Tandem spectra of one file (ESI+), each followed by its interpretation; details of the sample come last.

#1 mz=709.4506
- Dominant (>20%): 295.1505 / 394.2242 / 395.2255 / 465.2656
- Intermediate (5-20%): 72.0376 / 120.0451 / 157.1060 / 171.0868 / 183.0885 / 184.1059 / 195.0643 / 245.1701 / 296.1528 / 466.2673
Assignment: Fragments with one fitting formula: 171.0868 C6H11N4O2+. No formula scored well. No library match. It comes off at 278 s.

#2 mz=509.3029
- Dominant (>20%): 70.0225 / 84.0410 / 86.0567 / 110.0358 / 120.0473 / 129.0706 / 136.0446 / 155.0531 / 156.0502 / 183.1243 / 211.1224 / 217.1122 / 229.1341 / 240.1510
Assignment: No formula scored well. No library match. It comes off at 187 s.

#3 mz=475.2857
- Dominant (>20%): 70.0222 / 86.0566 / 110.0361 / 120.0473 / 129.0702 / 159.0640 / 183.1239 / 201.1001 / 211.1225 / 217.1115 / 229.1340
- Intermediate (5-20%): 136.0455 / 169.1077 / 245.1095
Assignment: Fragments with one fitting formula: 169.1077 C7H13N4O+. No formula scored well. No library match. It comes off at 188 s.

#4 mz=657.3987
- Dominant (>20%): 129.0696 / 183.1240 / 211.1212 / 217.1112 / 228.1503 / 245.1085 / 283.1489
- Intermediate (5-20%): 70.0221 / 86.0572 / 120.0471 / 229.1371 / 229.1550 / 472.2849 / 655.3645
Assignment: No formula scored well. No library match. It comes off at 224 s.

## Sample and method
Source: Paenibacillus
MS platform: impact HD
Study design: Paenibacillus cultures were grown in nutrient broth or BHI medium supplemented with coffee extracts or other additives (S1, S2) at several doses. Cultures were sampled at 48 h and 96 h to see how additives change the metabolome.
Treatment: coffee extract
Material: bacterial culture extract
Time: 96 h
Medium: Nutrient Broth
Title: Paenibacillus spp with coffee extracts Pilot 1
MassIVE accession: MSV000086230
